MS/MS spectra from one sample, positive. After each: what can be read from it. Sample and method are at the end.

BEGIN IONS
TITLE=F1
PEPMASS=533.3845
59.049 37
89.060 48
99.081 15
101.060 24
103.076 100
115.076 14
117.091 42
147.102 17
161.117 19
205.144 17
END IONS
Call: By mass alone: 147.102 C7H15O3+, 89.060 C4H9O2+, 59.049 C3H7O+. Commonly read as 89.060 (polyethylene glycol unit), though other structures fit. Formula candidates: C27H53N2O8+ 0.19. Retention time: 38.6 min.

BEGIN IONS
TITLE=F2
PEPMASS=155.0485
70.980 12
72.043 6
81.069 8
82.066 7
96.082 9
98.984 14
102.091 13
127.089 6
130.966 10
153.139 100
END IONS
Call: Tentative composition C4H12O4P+. Much of the strong signal is not assigned to this ion. Retention time: 38.7 min.

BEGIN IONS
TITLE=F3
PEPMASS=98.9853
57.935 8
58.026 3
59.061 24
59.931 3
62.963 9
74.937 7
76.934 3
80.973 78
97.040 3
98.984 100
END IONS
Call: Tentative composition H4O4P+. May be an in-source fragment. Confidence 0.82. Retention time: 38.7 min.
Assigned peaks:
- m/z 98.984 precursor
- m/z 80.973 H2O3P+ (loss of H2O)

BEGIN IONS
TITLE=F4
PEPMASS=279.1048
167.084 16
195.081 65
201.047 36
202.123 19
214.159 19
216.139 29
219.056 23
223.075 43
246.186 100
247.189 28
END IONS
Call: Tentative composition C18H15O3+. Much of the strong signal is not assigned to this ion. Retention time: 38.7 min.

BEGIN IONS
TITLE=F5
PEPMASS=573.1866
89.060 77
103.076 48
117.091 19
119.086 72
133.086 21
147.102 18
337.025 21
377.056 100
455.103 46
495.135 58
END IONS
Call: Precursor loses C6H6 to 495.135. By mass alone: 147.102 C7H15O3+, 119.086 C9H11+, 89.060 C4H9O2+. Commonly read as 89.060 (polyethylene glycol unit), though other structures fit. Retention time: 38.7 min.

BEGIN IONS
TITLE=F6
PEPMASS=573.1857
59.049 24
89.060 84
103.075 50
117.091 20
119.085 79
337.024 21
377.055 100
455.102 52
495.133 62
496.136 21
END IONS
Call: Precursor loses C6H6 to 495.133. By mass alone: 119.085 C9H11+, 89.060 C4H9O2+, 59.049 C3H7O+. Commonly read as 89.060 (polyethylene glycol unit), though other structures fit. Retention time: 38.7 min.

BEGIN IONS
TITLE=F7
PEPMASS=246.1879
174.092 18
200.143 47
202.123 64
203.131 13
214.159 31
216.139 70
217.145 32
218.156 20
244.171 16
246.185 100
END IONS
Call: Likely formula C16H23NO ([M+H]+, ion C16H24NO+). Confidence 0.89. Retention time: 38.8 min.
Assigned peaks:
- m/z 246.185 precursor
- m/z 216.139 C14H18NO+ (loss of C2H6)
- m/z 214.159 C15H20N+ (loss of CH4O)
- m/z 203.131 C13H17NO+•
- m/z 202.123 C13H16NO+ (loss of C3H8)
- m/z 200.143 C14H18N+ (loss of C2H6O)
- m/z 174.092 C11H12NO+ (loss of C5H12)

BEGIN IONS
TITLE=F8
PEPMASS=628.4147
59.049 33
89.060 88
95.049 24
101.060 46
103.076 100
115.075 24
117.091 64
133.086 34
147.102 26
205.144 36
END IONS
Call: By mass alone: 89.060 C4H9O2+, 59.049 C3H7O+. Commonly read as 89.060 (polyethylene glycol unit), though other structures fit. Retention time: 38.8 min.

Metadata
Organism: Nocardia
Mass spectrometer: maXis
Study design: Paired omics dataset of Pseudomonas, Streptomyces and Nocardia strains grown in different media, with medium controls and blanks. Metabolites were profiled by LC-MS for molecular networking.
Preparation in this study: Cultures grown in DMBgly, KsB, MM9 or R4 media; extracts analysed by LC-MS/MS on a maXis qTOF.
Strain: IFM0406
Medium: MM9
Title: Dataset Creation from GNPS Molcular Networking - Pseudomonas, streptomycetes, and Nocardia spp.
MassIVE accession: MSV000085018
